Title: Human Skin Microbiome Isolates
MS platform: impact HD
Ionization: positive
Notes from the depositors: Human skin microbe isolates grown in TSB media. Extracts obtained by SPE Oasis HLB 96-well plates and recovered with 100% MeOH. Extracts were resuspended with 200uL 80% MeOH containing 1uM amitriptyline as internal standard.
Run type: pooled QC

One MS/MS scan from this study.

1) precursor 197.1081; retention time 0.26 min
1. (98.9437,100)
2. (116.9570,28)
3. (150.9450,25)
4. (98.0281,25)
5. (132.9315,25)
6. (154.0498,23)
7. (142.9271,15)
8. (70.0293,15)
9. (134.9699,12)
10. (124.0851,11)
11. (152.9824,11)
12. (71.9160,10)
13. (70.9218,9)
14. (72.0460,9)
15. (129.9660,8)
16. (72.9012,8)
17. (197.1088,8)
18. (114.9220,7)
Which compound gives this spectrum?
Unknown.
